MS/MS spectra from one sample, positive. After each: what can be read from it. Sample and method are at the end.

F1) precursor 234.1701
pk 215.0893 63
pk 199.0967 100
pk 181.0860 97
pk 163.0759 28
pk 155.0704 24
pk 153.0911 45 C9H13O2+ (C2H11NO2 lost)
pk 141.0544 20
pk 139.0755 33 C8H11O2+ (C3H13NO2 lost)
pk 135.0808 23 C9H11O+ (C2H13NO3 lost)
pk 121.0654 17 C8H9O+
pk 113.0597 45 C6H9O2+
pk 99.0441 85 C5H7O2+
pk 95.0492 41 C6H7O+
pk 83.0492 19 C5H7O+
Assignment: C11H24NO4+; most likely C11H20O4 as [M+NH4]+. No structure assigned. A better scan would help confirm this. Elutes at 36 s.

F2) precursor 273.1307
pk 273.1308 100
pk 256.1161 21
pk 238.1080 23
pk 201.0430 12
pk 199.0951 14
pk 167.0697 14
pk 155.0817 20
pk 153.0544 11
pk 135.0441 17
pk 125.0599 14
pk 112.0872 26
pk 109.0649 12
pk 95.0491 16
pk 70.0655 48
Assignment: Fragments with one fitting formula: 70.0655 C4H8N+. Elutes at 34 s.

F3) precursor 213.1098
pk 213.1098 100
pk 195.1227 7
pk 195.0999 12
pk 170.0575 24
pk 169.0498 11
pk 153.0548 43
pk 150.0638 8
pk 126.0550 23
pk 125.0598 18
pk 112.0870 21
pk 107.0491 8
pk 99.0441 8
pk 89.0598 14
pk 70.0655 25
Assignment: Mass differences fit H2O to 195.0999. Fragments with one fitting formula: 89.0598 C4H9O2+, 70.0655 C4H8N+. Elutes at 36 s.

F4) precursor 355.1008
pk 355.1005 100 C14H20NaO9+ precursor
pk 325.0862 1
pk 324.0823 2
pk 283.2912 1
pk 234.9899 2
pk 233.0330 1
pk 215.0240 2
pk 193.0470 11 C8H10NaO4+
pk 192.0393 21 C8H9NaO4+•
pk 185.0423 5 C6H10NaO5+
pk 184.0735 1
pk 140.0684 11
pk 87.0442 1 C4H7O2+
pk 70.0656 1
Assignment: C14H20NaO9+; most likely C14H20O9 as [M+Na]+. No structure assigned. Elutes at 36 s.
Structure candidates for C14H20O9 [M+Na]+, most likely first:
  0.08 Leonuriside A, COc1cc(O)cc(OC)c1OC1OC(CO)C(O)C(O)C1O
  0.05 Koaburaside, COc1cc(OC2OC(CO)C(O)C(O)C2O)cc(OC)c1O
  0.87 not listed

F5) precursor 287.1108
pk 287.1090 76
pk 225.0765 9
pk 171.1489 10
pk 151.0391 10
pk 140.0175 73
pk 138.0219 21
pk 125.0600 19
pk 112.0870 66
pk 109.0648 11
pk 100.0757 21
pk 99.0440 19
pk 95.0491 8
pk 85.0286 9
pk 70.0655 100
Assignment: Fragments with one fitting formula: 125.0600 C7H9O2+, 85.0286 C4H5O2+, 70.0655 C4H8N+. Elutes at 34 s.

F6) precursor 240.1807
pk 196.1262 9
pk 195.1229 100 C8H19O5+ (C2H7N lost)
pk 179.0681 11
pk 177.1124 8 C8H17O4+ (C2H9NO lost)
pk 163.0756 5
pk 151.0966 6 C6H15O4+ (piece *OCCOCCOCCO)
pk 133.0860 34
pk 107.0703 6 C4H11O3+ (piece *OCCOCCO)
pk 105.0335 6
pk 90.0630 3
pk 89.0598 61 C4H9O2+
pk 74.0603 4
pk 70.0654 2
pk 59.0496 3
Assignment: Likely 3,6,9,12-Tetraoxatetradecan-1-ol, CCOCCOCCOCCOCCO (C10H22O5, [M+NH4]+). Likely class: Organooxygen compounds. Elutes at 34 s.
Structure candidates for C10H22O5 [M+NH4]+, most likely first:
  0.72 3,6,9,12-Tetraoxatetradecan-1-ol, CCOCCOCCOCCOCCO
  0.28 not listed

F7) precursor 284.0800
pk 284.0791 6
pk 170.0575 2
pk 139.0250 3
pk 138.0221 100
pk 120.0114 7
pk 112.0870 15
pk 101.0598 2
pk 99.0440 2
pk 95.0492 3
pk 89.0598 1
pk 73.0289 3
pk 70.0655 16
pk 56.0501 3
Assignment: Mass differences fit C6H10O4 to 138.0221. Fragments with one fitting formula: 70.0655 C4H8N+. Elutes at 35 s.

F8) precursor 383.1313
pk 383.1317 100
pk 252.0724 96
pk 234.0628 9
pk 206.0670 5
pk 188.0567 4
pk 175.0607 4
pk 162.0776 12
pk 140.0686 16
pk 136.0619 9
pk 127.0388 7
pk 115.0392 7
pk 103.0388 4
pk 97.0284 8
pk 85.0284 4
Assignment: Tentative composition C16H24NaO9+. A better scan would help confirm this. Much of the strong signal is not assigned to this ion. Elutes at 35 s.

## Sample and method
Organism: Homo sapiens
MS platform: Q Exactive
Sample: method: C18 reverse phase, positive ESI, Q Exactive; material: oral cavity swab; time: day 7; extract: ethanol-water (9:1)
